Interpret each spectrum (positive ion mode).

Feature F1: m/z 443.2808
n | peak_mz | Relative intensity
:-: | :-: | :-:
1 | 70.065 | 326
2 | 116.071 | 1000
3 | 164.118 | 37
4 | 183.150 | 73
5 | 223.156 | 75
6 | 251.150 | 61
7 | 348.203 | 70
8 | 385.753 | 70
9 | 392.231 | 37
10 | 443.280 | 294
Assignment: By mass alone: 116.071 C5H10NO2+, 70.065 C4H8N+. RT = 355 s

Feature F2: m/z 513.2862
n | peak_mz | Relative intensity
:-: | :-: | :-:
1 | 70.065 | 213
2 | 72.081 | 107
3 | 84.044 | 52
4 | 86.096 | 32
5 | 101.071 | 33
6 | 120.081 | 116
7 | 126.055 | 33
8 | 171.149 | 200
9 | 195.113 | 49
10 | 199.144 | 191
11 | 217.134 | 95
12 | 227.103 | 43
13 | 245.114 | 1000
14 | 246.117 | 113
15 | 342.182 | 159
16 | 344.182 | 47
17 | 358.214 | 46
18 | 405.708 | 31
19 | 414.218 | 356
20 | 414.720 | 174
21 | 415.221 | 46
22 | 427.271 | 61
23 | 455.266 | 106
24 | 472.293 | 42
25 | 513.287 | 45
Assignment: By mass alone: 72.081 C4H10N+, 70.065 C4H8N+. RT = 355 s

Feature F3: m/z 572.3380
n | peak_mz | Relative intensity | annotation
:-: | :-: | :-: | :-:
1 | 70.065 | 352 | C4H8N+
2 | 86.096 | 135 | C5H12N+
3 | 116.070 | 221 | C5H10NO2+
4 | 169.134 | 186 | C9H17N2O+
5 | 183.150 | 166 | 
6 | 197.129 | 138 | C10H17N2O2+
7 | 217.134 | 109 | C13H17N2O+
8 | 245.129 | 119 | C14H17N2O2+
9 | 279.171 | 45 | 
10 | 376.223 | 138 | 
11 | 473.276 | 174 | C25H37N4O5+
12 | 572.339 | 1000 | precursor
Assignment: [M+H]+ of C30H45N5O6; a weak lead is CC(C)CC(NC(=O)C(Cc1ccccc1)NC(=O)C1CCCN1C(=O)C1CCCN1C(=O)C(N)C(C)C)C(=O)O or something close to it. This scan alone may not settle the call. Confidence 0.50. RT = 356 s

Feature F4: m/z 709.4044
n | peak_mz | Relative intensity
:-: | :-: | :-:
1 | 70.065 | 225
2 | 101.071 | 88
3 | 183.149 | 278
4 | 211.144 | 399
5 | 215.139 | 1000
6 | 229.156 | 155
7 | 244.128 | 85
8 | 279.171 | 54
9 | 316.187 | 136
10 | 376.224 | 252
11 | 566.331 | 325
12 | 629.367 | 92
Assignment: By mass alone: 101.071 C4H9N2O+, 70.065 C4H8N+. RT = 357 s

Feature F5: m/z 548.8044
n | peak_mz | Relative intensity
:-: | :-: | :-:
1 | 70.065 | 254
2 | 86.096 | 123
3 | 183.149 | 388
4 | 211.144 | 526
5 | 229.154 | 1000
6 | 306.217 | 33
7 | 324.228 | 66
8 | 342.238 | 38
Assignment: By mass alone: 86.096 C5H12N+, 70.065 C4H8N+. RT = 359 s

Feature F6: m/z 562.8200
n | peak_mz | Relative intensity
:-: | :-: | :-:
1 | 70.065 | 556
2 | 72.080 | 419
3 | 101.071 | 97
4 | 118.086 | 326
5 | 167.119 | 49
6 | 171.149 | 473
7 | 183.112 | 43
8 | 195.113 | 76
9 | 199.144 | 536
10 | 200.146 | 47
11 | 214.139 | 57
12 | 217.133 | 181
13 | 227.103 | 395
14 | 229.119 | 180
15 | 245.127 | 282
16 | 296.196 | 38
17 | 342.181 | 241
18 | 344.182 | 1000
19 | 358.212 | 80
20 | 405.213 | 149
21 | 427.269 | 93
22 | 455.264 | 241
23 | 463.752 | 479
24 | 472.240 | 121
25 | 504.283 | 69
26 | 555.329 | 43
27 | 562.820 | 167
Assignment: By mass alone: 118.086 C5H12NO2+, 101.071 C4H9N2O+, 72.080 C4H10N+, 70.065 C4H8N+. RT = 359 s

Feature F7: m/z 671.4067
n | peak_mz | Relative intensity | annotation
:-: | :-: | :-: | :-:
1 | 70.065 | 398 | C4H8N+
2 | 86.097 | 116 | C5H12N+
3 | 120.081 | 182 | C8H10N+
4 | 126.055 | 104 | C6H8NO2+
5 | 155.081 | 115 | C7H11N2O2+
6 | 183.149 | 224 | 
7 | 195.113 | 48 | C10H15N2O2+
8 | 199.143 | 38 | 
9 | 211.144 | 311 | C11H19N2O2+
10 | 217.133 | 210 | C13H17N2O+
11 | 229.154 | 1000 | C11H21N2O3+
12 | 245.128 | 207 | C14H17N2O2+
13 | 263.137 | 78 | 
14 | 279.170 | 115 | C15H23N2O3+
15 | 286.176 | 127 | C13H24N3O4+
16 | 324.229 | 64 | 
17 | 342.185 | 75 | C24H24NO+
18 | 360.192 | 116 | 
19 | 376.223 | 150 | 
20 | 383.228 | 157 | 
21 | 473.276 | 506 | 
22 | 552.375 | 651 | 
23 | 669.398 | 82 | 
24 | 671.412 | 320 | precursor
Assignment: Tentative composition C35H55N6O7+. This scan alone may not settle the call. Confidence 0.55. RT = 360 s.
Possible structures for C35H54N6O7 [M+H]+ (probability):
CC(C)CC(NC(=O)C(Cc1ccccc1)NC(=O)C1CCCN1C(=O)C1CCCN1C(=O)C(NC(=O)C(N)C(C)C)C(C)C)C(=O)O: 0.26
something else: 0.74

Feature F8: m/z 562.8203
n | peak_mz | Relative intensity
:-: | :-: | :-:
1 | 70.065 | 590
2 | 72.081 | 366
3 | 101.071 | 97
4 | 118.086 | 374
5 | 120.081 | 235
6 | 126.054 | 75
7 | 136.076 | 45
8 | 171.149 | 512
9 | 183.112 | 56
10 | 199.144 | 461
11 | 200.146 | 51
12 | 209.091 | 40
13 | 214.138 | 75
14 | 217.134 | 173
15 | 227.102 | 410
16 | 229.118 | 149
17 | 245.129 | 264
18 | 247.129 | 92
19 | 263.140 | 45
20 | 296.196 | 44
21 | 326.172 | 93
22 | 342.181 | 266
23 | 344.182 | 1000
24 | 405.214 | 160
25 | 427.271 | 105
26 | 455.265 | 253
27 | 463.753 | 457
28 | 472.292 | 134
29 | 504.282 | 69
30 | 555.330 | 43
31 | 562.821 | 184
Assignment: By mass alone: 118.086 C5H12NO2+, 101.071 C4H9N2O+, 72.081 C4H10N+, 70.065 C4H8N+. RT = 361 s

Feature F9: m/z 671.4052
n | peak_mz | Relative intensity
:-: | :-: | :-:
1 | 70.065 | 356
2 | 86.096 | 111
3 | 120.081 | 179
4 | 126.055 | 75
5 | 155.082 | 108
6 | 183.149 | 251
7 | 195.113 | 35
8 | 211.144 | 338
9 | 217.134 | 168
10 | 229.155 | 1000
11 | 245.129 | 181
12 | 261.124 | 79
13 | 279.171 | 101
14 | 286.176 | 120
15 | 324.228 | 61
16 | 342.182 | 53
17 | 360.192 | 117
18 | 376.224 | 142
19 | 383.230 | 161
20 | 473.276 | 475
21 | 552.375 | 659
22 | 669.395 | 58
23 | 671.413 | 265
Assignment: By mass alone: 86.096 C5H12N+, 70.065 C4H8N+. RT = 361 s

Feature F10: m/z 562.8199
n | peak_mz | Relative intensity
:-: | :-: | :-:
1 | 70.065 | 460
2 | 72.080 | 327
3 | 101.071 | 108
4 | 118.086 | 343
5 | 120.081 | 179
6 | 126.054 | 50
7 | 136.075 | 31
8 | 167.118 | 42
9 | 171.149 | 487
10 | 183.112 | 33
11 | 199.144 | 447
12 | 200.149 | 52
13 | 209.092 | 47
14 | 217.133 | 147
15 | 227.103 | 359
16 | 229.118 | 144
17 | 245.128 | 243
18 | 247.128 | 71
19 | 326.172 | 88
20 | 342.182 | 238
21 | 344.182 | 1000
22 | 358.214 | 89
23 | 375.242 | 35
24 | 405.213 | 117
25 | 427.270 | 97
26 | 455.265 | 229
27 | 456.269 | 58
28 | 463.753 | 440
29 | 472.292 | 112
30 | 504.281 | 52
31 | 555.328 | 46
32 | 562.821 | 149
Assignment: By mass alone: 120.081 C8H10N+, 118.086 C5H12NO2+, 101.071 C4H9N2O+, 72.080 C4H10N+, 70.065 C4H8N+. RT = 362 s

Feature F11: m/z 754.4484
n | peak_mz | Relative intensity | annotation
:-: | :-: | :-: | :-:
1 | 70.065 | 225 | C4H8N+
2 | 86.096 | 30 | 
3 | 126.055 | 63 | C6H8NO2+
4 | 169.133 | 286 | C9H17N2O+
5 | 183.149 | 74 | 
6 | 197.128 | 767 | C10H17N2O2+
7 | 215.139 | 239 | C10H19N2O3+
8 | 229.155 | 140 | C11H21N2O3+
9 | 244.131 | 38 | 
10 | 263.139 | 706 | C14H19N2O3+
11 | 296.197 | 587 | C15H26N3O3+
12 | 360.192 | 951 | 
13 | 393.250 | 68 | 
14 | 653.361 | 118 | 
15 | 754.449 | 1000 | precursor
Assignment: Ion C39H60N7O8+, likely [M+H]+ of C39H59N7O8; structure open. Likely class: Polypeptides. Confidence 0.90. RT = 363 s.
Possible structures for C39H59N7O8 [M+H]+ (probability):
CC(C)C(N)C(=O)N1CCCC1C(=O)NC(C(=O)NC(C(=O)N1CCCC1C(=O)N1CCCC1C(=O)NC(Cc1ccccc1)C(=O)O)C(C)C)C(C)C (in silico): 0.12
something else: 0.88

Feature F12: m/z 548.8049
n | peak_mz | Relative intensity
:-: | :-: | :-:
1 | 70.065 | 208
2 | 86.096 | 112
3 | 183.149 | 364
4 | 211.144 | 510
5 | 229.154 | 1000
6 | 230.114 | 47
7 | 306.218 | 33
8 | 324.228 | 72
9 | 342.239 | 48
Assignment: By mass alone: 86.096 C5H12N+, 70.065 C4H8N+. RT = 363 s

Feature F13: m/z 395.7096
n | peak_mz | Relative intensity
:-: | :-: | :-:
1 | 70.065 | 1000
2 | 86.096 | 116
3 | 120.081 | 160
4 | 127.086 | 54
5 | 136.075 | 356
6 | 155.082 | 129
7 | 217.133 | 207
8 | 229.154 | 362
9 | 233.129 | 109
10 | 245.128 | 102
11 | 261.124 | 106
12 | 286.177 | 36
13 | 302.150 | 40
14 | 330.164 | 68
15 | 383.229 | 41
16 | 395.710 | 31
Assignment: By mass alone: 86.096 C5H12N+, 70.065 C4H8N+. RT = 364 s

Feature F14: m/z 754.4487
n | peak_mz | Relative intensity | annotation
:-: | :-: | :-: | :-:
1 | 70.065 | 277 | C4H8N+
2 | 86.097 | 41 | C5H12N+
3 | 126.055 | 57 | C6H8NO2+
4 | 169.133 | 323 | C9H17N2O+
5 | 197.128 | 809 | C10H17N2O2+
6 | 215.139 | 278 | C10H19N2O3+
7 | 229.155 | 171 | C11H21N2O3+
8 | 263.139 | 701 | C14H19N2O3+
9 | 296.196 | 616 | C15H26N3O3+
10 | 360.192 | 971 | 
11 | 395.264 | 48 | 
12 | 653.361 | 108 | C34H49N6O7+
13 | 754.448 | 1000 | precursor
Assignment: Ion C39H60N7O8+, likely [M+H]+ of C39H59N7O8; structure open. Likely class: Polypeptides. Confidence 0.90. RT = 364 s.
Possible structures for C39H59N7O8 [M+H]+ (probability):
CC(C)C(N)C(=O)N1CCCC1C(=O)NC(C(=O)NC(C(=O)N1CCCC1C(=O)N1CCCC1C(=O)NC(Cc1ccccc1)C(=O)O)C(C)C)C(C)C (in silico): 0.12
something else: 0.88

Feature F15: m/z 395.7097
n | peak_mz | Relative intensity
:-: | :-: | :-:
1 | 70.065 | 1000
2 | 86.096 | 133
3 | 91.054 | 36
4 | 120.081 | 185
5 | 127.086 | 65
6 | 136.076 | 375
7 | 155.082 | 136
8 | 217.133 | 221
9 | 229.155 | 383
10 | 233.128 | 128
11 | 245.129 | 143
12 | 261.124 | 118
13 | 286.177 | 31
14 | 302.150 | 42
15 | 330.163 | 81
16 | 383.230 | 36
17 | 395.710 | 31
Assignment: By mass alone: 86.096 C5H12N+, 70.065 C4H8N+. RT = 365 s

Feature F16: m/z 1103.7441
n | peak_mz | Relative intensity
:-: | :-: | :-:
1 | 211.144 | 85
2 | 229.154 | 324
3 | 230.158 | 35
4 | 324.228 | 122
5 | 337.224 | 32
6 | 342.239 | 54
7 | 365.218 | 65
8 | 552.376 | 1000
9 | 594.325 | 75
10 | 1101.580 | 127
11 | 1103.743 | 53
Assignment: The ion is C56H99N10O12+. Some main peaks are unassigned, so the spectrum may be mixed. RT = 366 s

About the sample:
Organism or sample type: Burkholderia multivorans
Acquired on: impact II
Preparation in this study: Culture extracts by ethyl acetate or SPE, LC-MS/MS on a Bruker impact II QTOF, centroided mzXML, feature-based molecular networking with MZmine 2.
Run details: medium: LB; time: 24 h; extract: solid-phase extraction; strain: CF1
Data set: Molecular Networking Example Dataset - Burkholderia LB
